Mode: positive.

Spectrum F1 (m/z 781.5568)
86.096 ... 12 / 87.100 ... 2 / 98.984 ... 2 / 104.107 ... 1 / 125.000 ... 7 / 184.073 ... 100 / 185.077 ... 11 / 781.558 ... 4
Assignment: Lipid PC 36:5 (C44H78NO8P, [M+H]+); chains and positions are not fixed. What was isolated is the M+1 isotope of that ion. (p = 0.92). RT 671 s. Energy setting: 35.

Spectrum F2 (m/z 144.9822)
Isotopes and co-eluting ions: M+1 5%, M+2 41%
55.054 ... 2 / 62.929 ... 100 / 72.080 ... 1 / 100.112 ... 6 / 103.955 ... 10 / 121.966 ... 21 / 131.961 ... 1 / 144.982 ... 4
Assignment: Reads as inorganic or metal-containing ion. (p = 0.80). RT 671 s. Energy setting: 35.

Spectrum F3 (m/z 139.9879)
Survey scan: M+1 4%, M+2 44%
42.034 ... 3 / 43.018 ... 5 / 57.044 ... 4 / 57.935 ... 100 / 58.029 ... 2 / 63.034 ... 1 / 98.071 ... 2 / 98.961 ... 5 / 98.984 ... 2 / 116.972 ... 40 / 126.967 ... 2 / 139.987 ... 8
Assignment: Reads as inorganic or metal-containing ion. (p = 0.80). RT 672 s. Energy setting: 35.

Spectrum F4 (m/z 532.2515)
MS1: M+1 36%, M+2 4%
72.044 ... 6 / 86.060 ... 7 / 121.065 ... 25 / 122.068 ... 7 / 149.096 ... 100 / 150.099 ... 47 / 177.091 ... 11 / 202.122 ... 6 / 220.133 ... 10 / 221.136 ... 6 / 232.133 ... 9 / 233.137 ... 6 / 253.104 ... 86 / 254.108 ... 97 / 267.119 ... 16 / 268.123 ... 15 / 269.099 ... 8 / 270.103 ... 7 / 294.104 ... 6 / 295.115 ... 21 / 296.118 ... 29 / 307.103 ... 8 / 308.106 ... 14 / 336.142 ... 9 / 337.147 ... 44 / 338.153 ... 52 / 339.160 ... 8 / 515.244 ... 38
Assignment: No confident formula. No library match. RT 672 s. Energy setting: 35.

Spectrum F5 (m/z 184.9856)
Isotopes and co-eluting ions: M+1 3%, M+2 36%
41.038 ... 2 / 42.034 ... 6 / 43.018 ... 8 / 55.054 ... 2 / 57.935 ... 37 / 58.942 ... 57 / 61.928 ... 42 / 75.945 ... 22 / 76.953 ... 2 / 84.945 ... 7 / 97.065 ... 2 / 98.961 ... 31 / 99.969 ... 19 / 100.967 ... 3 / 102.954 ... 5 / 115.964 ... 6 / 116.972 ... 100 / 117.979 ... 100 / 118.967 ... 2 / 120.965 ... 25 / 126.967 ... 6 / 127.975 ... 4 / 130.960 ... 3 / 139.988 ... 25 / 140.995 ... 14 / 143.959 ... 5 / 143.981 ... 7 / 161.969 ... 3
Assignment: Reads as inorganic or metal-containing ion. (p = 0.80). RT 673 s. Energy setting: 35.

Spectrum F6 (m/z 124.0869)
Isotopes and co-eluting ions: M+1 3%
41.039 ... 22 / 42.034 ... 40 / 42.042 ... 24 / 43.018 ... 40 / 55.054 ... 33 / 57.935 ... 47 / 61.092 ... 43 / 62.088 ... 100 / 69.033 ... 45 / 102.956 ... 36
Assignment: The ion is C6H10N3+. This scan alone may not settle the call. Some main peaks are unassigned, so the spectrum may be mixed. RT 673 s. Energy setting: 35.

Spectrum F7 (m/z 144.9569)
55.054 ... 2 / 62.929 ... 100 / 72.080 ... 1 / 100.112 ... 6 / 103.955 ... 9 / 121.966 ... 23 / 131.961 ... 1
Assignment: Reads as inorganic or metal-containing ion. (p = 0.80) The spectrum may be mixed. RT 673 s. Energy setting: 35.

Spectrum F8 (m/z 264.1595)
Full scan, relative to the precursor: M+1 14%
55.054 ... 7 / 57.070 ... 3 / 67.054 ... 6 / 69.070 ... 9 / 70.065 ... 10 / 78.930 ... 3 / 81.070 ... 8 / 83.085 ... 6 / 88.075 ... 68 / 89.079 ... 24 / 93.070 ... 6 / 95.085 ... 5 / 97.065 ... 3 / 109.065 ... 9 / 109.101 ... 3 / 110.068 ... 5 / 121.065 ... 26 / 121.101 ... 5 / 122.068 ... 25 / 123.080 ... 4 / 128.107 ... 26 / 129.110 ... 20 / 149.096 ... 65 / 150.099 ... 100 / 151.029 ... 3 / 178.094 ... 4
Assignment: C15H22NO3+; most likely C15H21NO3 as [M+H]+. No structure assigned. (p = 0.95). RT 673 s. Energy setting: 35.
Candidates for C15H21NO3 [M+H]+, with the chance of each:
  1-(4-methoxyphenyl)-2-methyl-2-morpholin-4-ylpropan-1-one, COc1ccc(C(=O)C(C)(C)N2CCOCC2)cc1: 0.27
  1-(3-methoxyphenyl)-2-methyl-2-morpholin-4-ylpropan-1-one, COc1cccc(C(=O)C(C)(C)N2CCOCC2)c1: 0.05
  2-(4-methoxyphenyl)-2-methyl-1-morpholin-4-ylpropan-1-one, COc1ccc(C(C)(C)C(=O)N2CCOCC2)cc1: 0.04
  not listed: 0.64
Peaks:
  m/z 55.054 C4H7+
  m/z 67.054 C5H7+ loss of C10H15NO3
  m/z 69.070 C5H9+ loss of C10H13NO3
  m/z 70.065 C4H8N+ loss of C11H14O3
  m/z 81.070 C6H9+ loss of C9H13NO3
  m/z 83.085 C6H11+ loss of C9H11NO3
  m/z 88.075 C4H10NO+ loss of C11H12O2
  m/z 93.070 C7H9+ loss of C8H13NO3
  m/z 95.085 C7H11+ loss of C8H11NO3
  m/z 109.065 C7H9O+ loss of C8H13NO2
  m/z 121.065 C8H9O+ loss of C7H13NO2
  m/z 121.101 C9H13+ loss of C6H9NO3
  m/z 128.107 C7H14NO+ loss of C8H8O2
  m/z 149.096 C10H13O+ loss of C5H9NO2

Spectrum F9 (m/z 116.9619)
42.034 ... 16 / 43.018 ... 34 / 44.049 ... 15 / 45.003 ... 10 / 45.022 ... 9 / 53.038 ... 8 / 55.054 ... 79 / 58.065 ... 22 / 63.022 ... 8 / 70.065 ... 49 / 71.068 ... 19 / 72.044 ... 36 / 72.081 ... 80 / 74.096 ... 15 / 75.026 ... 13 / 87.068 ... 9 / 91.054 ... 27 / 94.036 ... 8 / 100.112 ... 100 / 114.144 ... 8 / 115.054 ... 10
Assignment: No confident formula. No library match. RT 673 s. Energy setting: 35.

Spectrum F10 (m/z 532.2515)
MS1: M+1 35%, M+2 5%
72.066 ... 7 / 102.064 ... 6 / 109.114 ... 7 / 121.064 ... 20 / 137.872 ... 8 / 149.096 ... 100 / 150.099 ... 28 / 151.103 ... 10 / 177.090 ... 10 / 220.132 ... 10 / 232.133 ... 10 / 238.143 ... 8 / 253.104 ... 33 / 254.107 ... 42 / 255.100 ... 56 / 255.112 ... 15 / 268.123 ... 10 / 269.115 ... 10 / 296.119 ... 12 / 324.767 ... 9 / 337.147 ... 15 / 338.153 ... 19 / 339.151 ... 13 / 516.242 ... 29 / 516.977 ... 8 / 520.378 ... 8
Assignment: No confident formula. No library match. RT 674 s. Energy setting: 35.

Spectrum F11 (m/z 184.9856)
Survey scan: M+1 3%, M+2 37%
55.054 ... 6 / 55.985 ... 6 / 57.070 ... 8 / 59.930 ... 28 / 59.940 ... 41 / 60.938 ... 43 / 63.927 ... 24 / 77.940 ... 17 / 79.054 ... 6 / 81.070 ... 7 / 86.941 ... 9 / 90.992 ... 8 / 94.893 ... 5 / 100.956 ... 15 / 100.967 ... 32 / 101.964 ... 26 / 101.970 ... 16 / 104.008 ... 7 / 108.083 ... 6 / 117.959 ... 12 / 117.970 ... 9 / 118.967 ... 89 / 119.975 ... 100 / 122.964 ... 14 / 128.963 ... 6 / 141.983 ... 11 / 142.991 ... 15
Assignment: Reads as inorganic or metal-containing ion. (p = 0.80). RT 674 s. Energy setting: 35.

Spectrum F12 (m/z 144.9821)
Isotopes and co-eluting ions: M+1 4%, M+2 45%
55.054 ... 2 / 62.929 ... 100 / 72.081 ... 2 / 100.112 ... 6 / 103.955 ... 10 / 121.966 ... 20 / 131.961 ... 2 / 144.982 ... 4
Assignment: Reads as inorganic or metal-containing ion. (p = 0.80). RT 675 s. Energy setting: 35.

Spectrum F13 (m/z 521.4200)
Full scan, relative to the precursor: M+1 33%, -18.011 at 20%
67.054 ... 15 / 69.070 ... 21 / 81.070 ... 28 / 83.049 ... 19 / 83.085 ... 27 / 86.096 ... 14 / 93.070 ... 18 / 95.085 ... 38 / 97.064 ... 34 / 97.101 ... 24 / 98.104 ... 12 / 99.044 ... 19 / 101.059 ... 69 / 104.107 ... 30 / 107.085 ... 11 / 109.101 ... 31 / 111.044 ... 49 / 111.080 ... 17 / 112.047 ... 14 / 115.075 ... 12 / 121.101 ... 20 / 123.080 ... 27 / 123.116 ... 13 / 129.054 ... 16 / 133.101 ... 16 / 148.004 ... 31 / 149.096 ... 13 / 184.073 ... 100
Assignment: No confident formula. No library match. RT 675 s. Energy setting: 35.

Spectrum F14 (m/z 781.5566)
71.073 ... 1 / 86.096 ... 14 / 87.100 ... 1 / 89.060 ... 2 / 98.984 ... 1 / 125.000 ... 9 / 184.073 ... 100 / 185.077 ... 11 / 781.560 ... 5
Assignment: Lipid PC 36:5 (C44H78NO8P, [M+H]+); chains and positions are not fixed. What was isolated is the M+1 isotope of that ion. (p = 0.92). RT 676 s. Energy setting: 35.

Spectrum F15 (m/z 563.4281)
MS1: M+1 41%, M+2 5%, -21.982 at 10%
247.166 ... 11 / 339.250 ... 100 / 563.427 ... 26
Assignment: Ion formula probably C32H60NaO6+. (p = 0.69). RT 676 s. Energy setting: 35.
Peaks:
  m/z 247.166 C14H24NaO2+
  m/z 339.250 C18H36NaO4+
  m/z 563.427 precursor

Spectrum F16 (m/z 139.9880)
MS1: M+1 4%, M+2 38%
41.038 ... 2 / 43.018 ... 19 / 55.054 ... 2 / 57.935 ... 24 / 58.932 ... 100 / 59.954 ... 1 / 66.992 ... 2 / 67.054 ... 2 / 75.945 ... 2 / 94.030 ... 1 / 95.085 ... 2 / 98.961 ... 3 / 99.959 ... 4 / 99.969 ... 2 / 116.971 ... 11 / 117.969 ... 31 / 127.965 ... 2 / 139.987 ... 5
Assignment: Reads as inorganic or metal-containing ion. (p = 0.80). RT 676 s. Energy setting: 35.

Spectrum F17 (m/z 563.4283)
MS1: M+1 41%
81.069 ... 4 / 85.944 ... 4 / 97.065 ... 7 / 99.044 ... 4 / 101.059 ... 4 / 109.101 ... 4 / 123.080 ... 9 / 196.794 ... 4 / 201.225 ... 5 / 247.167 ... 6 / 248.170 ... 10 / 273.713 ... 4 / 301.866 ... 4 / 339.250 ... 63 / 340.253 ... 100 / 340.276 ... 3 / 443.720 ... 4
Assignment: Ion formula probably C32H60NaO6+. Another ion of the same compound would help confirm this. Some main peaks are unassigned, so the spectrum may be mixed. RT 677 s. Energy setting: 35.

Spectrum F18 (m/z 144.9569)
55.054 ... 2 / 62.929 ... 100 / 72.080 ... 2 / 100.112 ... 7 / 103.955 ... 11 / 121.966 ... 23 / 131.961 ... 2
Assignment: Reads as inorganic or metal-containing ion. (p = 0.80) The spectrum may be mixed. RT 677 s. Energy setting: 35.

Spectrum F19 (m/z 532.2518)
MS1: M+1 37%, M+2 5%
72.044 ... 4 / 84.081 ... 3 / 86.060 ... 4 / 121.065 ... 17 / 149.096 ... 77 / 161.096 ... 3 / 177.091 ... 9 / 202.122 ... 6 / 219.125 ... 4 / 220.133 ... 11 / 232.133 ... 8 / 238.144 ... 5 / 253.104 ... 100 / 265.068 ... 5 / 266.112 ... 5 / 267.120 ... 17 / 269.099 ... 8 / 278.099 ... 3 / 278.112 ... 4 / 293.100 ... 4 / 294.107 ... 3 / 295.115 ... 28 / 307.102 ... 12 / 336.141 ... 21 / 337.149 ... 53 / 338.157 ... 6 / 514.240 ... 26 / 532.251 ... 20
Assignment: Neutral losses: H2O to 514.240. Ranked ion formulas (unconfirmed): C26H39NNaO9+ 0.81. If right, neutral C26H39NO9, [M+Na]+. If C26H39NNaO9+: peaks explained: 514.240 C26H37NNaO8+, 338.157 C15H25NNaO6+, 337.149 C14H25O9+, 336.141 C15H23NNaO6+, 307.102 C12H19O9+, 295.115 C13H20NaO6+, 293.100 C13H18NaO6+, 269.099 C11H18NaO6+, 267.120 C12H20NaO5+, 265.068 C11H14NaO6+, 253.104 C11H18NaO5+, 238.144 C13H20NO3+, 232.133 C14H18NO2+, 220.133 C13H18NO2+, 202.122 C13H16NO+, 177.091 C11H13O2+, 149.096 C10H13O+, 121.065 C8H9O+, 86.060 C4H8NO+. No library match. RT 677 s. Energy setting: 35.

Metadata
Species: Homo sapiens
MS platform: Thermo Orbitrap Fusion Lumos Tribrid
Clinical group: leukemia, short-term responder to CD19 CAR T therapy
Material: bone marrow serum
Treatment: CD19 CAR T cell therapy
Method: reversed-phase positive
Time: day 28 after CAR T infusion
Run details: outcome: Short term responders
Project: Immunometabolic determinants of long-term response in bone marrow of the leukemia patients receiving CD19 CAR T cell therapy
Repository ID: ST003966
